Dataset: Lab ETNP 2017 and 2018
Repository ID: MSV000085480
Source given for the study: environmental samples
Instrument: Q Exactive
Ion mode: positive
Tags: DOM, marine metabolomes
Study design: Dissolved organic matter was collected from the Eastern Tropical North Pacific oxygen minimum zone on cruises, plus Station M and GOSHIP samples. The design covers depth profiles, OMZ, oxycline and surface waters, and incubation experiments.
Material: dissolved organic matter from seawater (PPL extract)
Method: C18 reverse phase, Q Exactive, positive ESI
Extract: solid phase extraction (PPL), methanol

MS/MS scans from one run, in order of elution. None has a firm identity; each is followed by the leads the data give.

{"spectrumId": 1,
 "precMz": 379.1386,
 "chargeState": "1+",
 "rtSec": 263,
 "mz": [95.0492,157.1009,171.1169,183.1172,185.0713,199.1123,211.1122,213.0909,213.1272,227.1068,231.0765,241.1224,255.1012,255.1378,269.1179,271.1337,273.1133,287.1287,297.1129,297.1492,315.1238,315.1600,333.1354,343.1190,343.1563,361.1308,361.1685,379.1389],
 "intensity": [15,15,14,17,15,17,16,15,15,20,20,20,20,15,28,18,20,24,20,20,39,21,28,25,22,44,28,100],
 "label": ["C6H7O+","C12H13+","C13H15+","C14H15+","","C14H15O+","C15H15O+","C14H13O2+","C15H17O+","C15H15O2+","","C16H17O2+","C16H15O3+","C17H19O2+","C17H17O3+","C17H19O3+","C16H17O4+","C17H19O4+","C18H17O4+","","C18H19O5+","","","C19H19O6+","","","","precursor"]}
Call: The ion is C19H23O8+. Estimated probability 0.98.

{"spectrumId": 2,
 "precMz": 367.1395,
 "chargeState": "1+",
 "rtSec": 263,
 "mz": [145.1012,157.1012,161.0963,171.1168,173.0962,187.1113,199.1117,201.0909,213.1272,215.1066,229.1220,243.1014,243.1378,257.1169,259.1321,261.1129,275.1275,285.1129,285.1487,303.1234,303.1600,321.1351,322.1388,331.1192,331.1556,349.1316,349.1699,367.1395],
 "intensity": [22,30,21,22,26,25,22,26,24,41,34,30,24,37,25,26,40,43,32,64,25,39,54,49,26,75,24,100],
 "label": ["C11H13+","C12H13+","C11H13O+","C13H15+","C12H13O+","C13H15O+","C14H15O+","C13H13O2+","C15H17O+","C14H15O2+","C15H17O2+","C15H15O3+","C16H19O2+","C16H17O3+","C16H19O3+","C15H17O4+","C16H19O4+","C17H17O4+","","C17H19O5+","","","","","","","","precursor"]}
Call: Ion C18H23O8+, likely [M+H]+ of C18H22O8; structure open. Estimated probability 0.90.

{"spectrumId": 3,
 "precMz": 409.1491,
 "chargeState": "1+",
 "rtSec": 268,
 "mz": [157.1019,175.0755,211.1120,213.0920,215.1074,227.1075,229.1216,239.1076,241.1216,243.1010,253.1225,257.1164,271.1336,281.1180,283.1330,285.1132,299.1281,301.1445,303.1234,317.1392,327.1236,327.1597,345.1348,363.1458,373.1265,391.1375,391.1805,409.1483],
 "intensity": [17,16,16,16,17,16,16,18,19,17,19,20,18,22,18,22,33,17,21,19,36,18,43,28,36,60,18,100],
 "label": ["C12H13+","C11H11O2+","C15H15O+","C14H13O2+","C14H15O2+","C15H15O2+","C15H17O2+","C16H15O2+","C16H17O2+","C15H15O3+","C17H17O2+","","C17H19O3+","C18H17O3+","C18H19O3+","C17H17O4+","C18H19O4+","C18H21O4+","C17H19O5+","C18H21O5+","C19H19O5+","","C19H21O6+","","","","","precursor"]}
Call: The ion is C20H25O9+. Estimated probability 1.00.

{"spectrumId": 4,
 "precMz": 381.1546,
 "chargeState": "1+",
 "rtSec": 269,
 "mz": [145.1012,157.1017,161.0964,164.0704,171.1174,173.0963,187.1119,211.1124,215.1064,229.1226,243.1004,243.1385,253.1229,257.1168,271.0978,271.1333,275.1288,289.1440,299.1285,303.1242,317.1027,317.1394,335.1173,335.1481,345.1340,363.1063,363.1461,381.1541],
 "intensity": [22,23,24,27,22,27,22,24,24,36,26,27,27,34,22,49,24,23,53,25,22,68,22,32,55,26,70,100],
 "label": ["C11H13+","C12H13+","C11H13O+","","C13H15+","C12H13O+","C13H15O+","C15H15O+","C14H15O2+","C15H17O2+","","C16H19O2+","C17H17O2+","C16H17O3+","","C17H19O3+","C16H19O4+","C17H21O4+","C18H19O4+","","C17H17O6+","C18H21O5+","","C18H23O6+","C19H21O6+","","","precursor"]}
Call: Ion C19H25O8+, likely [M+H]+ of C19H24O8; structure open. Estimated probability 0.96.

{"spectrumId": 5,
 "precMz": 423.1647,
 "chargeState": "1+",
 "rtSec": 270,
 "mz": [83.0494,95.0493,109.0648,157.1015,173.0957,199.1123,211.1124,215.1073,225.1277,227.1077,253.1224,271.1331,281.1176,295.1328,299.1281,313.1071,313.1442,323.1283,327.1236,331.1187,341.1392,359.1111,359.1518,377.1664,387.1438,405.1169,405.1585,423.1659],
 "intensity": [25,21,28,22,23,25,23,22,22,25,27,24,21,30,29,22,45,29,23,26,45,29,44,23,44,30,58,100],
 "label": ["C5H7O+","C6H7O+","C7H9O+","C12H13+","C12H13O+","C14H15O+","C15H15O+","C14H15O2+","C16H17O+","C15H15O2+","C17H17O2+","C17H19O3+","C18H17O3+","C19H19O3+","C18H19O4+","C18H17O5+","C19H21O4+","C20H19O4+","C19H19O5+","C18H19O6+","C20H21O5+","","","","C21H23O7+","","","precursor"]}
Call: Best ion formula, uncertain: C21H27O9+. Estimated probability 0.62.

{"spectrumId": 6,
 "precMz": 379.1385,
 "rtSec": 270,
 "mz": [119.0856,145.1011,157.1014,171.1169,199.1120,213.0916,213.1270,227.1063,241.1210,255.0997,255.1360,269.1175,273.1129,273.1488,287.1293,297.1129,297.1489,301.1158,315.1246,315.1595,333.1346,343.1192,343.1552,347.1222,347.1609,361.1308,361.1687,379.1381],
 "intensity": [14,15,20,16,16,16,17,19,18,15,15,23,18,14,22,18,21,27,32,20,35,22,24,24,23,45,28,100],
 "label": ["C9H11+","C11H13+","C12H13+","C13H15+","C14H15O+","C14H13O2+","C15H17O+","C15H15O2+","","","","C17H17O3+","C16H17O4+","C17H21O3+","","C18H17O4+","","","","","C18H21O6+","","","","","","","precursor"]}
Call: The ion is C19H23O8+. Estimated probability 0.98.

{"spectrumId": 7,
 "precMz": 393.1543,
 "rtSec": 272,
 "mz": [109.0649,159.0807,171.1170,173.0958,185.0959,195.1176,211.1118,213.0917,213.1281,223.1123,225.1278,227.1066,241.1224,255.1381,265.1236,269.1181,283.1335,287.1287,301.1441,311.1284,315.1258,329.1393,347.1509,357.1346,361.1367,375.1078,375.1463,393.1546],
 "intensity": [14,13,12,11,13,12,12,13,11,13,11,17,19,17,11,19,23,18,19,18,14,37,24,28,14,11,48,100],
 "label": ["C7H9O+","C11H11O+","C13H15+","C12H13O+","C13H13O+","C15H15+","C15H15O+","C14H13O2+","C15H17O+","C16H15O+","C16H17O+","C15H15O2+","C16H17O2+","C17H19O2+","","C17H17O3+","C18H19O3+","C17H19O4+","C18H21O4+","C19H19O4+","","C19H21O5+","","C20H21O6+","","","","precursor"]}
Call: The ion is C20H25O8+. Estimated probability 1.00.

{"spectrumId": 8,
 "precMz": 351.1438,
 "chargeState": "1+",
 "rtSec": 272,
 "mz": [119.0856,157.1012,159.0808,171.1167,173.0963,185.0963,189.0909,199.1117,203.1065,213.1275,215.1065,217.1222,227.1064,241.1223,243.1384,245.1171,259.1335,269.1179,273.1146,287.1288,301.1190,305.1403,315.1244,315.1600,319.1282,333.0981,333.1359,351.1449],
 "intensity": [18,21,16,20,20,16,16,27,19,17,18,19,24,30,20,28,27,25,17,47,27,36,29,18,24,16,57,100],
 "label": ["C9H11+","C12H13+","C11H11O+","C13H15+","C12H13O+","C13H13O+","C12H13O2+","C14H15O+","C13H15O2+","C15H17O+","C14H15O2+","C14H17O2+","C15H15O2+","C16H17O2+","C16H19O2+","C15H17O3+","C16H19O3+","C17H17O3+","","C17H19O4+","","","","","","","","precursor"]}
Call: Ion C18H23O7+, likely [M+H]+ of C18H22O7; structure open. Estimated probability 0.87.

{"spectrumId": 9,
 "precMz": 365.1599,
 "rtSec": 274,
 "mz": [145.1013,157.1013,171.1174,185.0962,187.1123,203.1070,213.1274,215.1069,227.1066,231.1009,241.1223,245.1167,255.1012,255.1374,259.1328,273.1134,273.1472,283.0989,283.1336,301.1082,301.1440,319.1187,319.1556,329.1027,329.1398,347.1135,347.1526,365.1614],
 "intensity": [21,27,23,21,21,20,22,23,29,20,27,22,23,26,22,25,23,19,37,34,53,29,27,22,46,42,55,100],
 "label": ["C11H13+","C12H13+","C13H15+","C13H13O+","C13H15O+","C13H15O2+","C15H17O+","C14H15O2+","C15H15O2+","C14H15O3+","C16H17O2+","C15H17O3+","C16H15O3+","C17H19O2+","C16H19O3+","C16H17O4+","","","C18H19O3+","C17H17O5+","C18H21O4+","C17H19O6+","","","C19H21O5+","","","precursor"]}
Call: Ion C19H25O7+, likely [M+H]+ of C19H24O7; structure open. Estimated probability 0.89.

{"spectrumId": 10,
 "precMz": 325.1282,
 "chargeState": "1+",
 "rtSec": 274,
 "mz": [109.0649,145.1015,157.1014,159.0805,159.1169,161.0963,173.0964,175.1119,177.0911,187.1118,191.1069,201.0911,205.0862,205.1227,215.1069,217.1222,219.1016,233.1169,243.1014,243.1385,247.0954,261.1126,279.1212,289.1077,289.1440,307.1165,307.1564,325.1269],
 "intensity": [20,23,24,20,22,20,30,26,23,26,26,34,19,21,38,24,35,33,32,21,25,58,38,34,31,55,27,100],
 "label": ["C7H9O+","C11H13+","C12H13+","C11H11O+","C12H15+","C11H13O+","C12H13O+","C12H15O+","C11H13O2+","C13H15O+","C12H15O2+","C13H13O2+","C12H13O3+","C13H17O2+","C14H15O2+","C14H17O2+","C13H15O3+","C14H17O3+","C15H15O3+","","","C15H17O4+","","C16H17O5+","","","","precursor"]}
Call: Ion C16H21O7+, likely [M+H]+ of C16H20O7; structure open. Estimated probability 0.85.

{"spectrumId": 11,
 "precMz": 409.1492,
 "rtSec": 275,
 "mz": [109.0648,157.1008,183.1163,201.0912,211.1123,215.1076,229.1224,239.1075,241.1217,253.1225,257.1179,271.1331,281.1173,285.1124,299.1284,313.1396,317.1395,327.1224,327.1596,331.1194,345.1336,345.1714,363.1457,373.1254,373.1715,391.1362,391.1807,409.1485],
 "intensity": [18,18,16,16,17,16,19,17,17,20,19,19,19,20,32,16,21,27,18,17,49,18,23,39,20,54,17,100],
 "label": ["C7H9O+","C12H13+","C14H15+","C13H13O2+","C15H15O+","C14H15O2+","C15H17O2+","C16H15O2+","C16H17O2+","C17H17O2+","C16H17O3+","C17H19O3+","C18H17O3+","C17H17O4+","C18H19O4+","","C18H21O5+","C19H19O5+","","","C19H21O6+","","","","","","","precursor"]}
Call: The ion is C20H25O9+. Estimated probability 1.00.

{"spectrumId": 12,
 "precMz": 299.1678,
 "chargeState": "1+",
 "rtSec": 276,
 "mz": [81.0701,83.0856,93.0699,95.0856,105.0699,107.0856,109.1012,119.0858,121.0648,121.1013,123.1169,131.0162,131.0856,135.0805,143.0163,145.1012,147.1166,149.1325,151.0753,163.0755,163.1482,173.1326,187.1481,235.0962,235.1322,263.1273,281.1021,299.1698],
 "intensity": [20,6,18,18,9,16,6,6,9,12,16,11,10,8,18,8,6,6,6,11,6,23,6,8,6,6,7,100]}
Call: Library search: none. Formula candidates: C16H27O3S+, score 0.73. Assuming C16H27O3S+: peaks explained: 235.1322 C14H19O3+, 187.1481 C14H19+, 173.1326 C13H17+, 163.1482 C12H19+, 163.0755 C10H11O2+, 151.0753 C9H11O2+, 149.1325 C11H17+, 147.1166 C11H15+, 145.1012 C11H13+, 143.0163 C6H7O2S+, 135.0805 C9H11O+, 131.0856 C10H11+, 131.0162 C5H7O2S+, 123.1169 C9H15+, 121.1013 C9H13+, 121.0648 C8H9O+, 119.0858 C9H11+, 109.1012 C8H13+, 107.0856 C8H11+, 105.0699 C8H9+, 95.0856 C7H11+, 93.0699 C7H9+, 83.0856 C6H11+, 81.0701 C6H9+.

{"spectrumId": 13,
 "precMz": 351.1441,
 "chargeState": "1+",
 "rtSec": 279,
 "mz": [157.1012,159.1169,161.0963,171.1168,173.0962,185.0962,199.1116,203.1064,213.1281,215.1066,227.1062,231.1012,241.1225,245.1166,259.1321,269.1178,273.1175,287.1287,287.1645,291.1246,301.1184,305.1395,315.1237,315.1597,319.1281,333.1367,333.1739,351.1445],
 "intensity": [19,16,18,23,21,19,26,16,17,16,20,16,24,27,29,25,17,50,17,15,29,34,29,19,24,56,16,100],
 "label": ["C12H13+","C12H15+","C11H13O+","C13H15+","C12H13O+","C13H13O+","C14H15O+","C13H15O2+","C15H17O+","C14H15O2+","C15H15O2+","C14H15O3+","C16H17O2+","C15H17O3+","C16H19O3+","C17H17O3+","","C17H19O4+","","","","C17H21O5+","C18H19O5+","","","","","precursor"]}
Call: Ion C18H23O7+, likely [M+H]+ of C18H22O7; structure open. Estimated probability 0.94.

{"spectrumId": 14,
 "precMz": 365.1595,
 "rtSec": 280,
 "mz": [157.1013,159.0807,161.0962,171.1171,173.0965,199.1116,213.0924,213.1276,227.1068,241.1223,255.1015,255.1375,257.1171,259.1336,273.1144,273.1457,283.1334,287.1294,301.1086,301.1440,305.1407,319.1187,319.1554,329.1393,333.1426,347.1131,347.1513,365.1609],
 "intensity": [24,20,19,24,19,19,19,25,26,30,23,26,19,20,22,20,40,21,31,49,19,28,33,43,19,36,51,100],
 "label": ["C12H13+","C11H11O+","C11H13O+","C13H15+","C12H13O+","C14H15O+","","C15H17O+","C15H15O2+","C16H17O2+","C16H15O3+","C17H19O2+","C16H17O3+","C16H19O3+","","","C18H19O3+","","","C18H21O4+","","C17H19O6+","C18H23O5+","C19H21O5+","","","","precursor"]}
Call: Ion C19H25O7+, likely [M+H]+ of C19H24O7; structure open. Estimated probability 0.88.

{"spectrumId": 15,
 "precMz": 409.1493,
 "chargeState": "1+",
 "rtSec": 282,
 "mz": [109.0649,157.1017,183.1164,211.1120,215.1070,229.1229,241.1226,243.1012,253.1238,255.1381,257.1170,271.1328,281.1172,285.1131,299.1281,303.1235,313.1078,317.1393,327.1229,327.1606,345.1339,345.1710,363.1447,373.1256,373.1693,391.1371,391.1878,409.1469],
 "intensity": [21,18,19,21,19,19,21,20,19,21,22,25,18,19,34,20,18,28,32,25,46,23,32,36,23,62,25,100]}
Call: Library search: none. Formula: undetermined. Losses from the precursor: CH2O2 to 363.1447, CH2O2 + H2O to 345.1339. Fragments with one fitting formula: 157.1017 C12H13+, 109.0649 C7H9O+.

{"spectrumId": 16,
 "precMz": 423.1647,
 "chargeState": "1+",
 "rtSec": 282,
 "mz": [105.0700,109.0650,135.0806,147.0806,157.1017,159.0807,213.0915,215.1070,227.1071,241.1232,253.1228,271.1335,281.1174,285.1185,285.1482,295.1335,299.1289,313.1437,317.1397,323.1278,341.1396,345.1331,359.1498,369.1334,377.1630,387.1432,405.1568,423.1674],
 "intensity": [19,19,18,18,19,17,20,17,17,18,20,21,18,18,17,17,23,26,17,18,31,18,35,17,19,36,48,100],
 "label": ["C8H9+","C7H9O+","C9H11O+","C10H11O+","C12H13+","C11H11O+","C14H13O2+","C14H15O2+","C15H15O2+","C16H17O2+","C17H17O2+","C17H19O3+","C18H17O3+","C10H21O9+","C18H21O3+","C19H19O3+","C18H19O4+","C19H21O4+","C18H21O5+","C20H19O4+","C20H21O5+","C19H21O6+","C20H23O6+","C21H21O6+","","C21H23O7+","","precursor"]}
Call: Ion C21H27O9+, likely [M+H]+ of C21H26O9; structure open. Estimated probability 0.93.

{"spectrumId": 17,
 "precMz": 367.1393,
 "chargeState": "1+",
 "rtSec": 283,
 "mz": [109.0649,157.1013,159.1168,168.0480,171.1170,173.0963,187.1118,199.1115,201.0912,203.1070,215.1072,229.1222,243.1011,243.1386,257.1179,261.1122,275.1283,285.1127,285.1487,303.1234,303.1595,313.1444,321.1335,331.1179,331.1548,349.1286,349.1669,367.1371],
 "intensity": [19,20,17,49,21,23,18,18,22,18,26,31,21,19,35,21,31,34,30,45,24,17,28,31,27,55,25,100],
 "label": ["C7H9O+","C12H13+","C12H15+","","C13H15+","C12H13O+","C13H15O+","C14H15O+","C13H13O2+","C13H15O2+","C14H15O2+","C15H17O2+","C15H15O3+","C16H19O2+","C16H17O3+","C15H17O4+","C16H19O4+","C17H17O4+","","C17H19O5+","","","C17H21O6+","C18H19O6+","","C18H21O7+","","precursor"]}
Call: Ion C18H23O8+, likely [M+H]+ of C18H22O8; structure open. Estimated probability 0.88.

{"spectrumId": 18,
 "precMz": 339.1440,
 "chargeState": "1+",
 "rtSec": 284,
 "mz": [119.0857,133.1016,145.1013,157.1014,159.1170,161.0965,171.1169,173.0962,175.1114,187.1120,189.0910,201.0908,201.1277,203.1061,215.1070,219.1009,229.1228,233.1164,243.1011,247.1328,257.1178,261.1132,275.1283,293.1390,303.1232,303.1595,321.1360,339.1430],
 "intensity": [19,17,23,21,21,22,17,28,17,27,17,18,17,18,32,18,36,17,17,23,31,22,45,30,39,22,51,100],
 "label": ["C9H11+","C10H13+","C11H13+","C12H13+","C12H15+","C11H13O+","C13H15+","C12H13O+","C12H15O+","C13H15O+","C12H13O2+","C13H13O2+","C14H17O+","C13H15O2+","C14H15O2+","C13H15O3+","C15H17O2+","","C15H15O3+","C15H19O3+","C16H17O3+","C15H17O4+","C16H19O4+","C16H21O5+","C17H19O5+","","","precursor"]}
Call: Ion C17H23O7+, likely [M+H]+ of C17H22O7; structure open. Estimated probability 0.96.

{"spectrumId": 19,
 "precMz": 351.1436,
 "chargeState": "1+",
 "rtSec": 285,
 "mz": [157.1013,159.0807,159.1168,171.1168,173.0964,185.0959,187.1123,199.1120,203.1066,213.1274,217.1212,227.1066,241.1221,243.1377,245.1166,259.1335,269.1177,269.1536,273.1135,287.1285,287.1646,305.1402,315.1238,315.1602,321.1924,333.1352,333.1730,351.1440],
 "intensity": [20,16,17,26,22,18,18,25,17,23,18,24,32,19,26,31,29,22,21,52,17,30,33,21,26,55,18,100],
 "label": ["C12H13+","C11H11O+","C12H15+","C13H15+","C12H13O+","C13H13O+","C13H15O+","C14H15O+","C13H15O2+","C15H17O+","","C15H15O2+","C16H17O2+","C16H19O2+","C15H17O3+","C16H19O3+","C17H17O3+","","","C17H19O4+","","","C18H19O5+","","","","","precursor"]}
Call: Ion C18H23O7+, likely [M+H]+ of C18H22O7; structure open. Estimated probability 0.92.
Possible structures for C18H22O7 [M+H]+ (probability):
CCc1oc(=O)cc2c1CC1OC(=O)C3(C)C(O)C(O)C(O)C2(C)C13: 19%
CC(C)c1oc(=O)cc2c1C(O)C1OC(=O)C3CC(O)C(O)C2(C)C31: 5%
CC1C(=O)OC2CC34C5CC(C(C)(C)C)C3C(=O)OC4(C(=O)O5)C21O: 4%
not listed: 72%
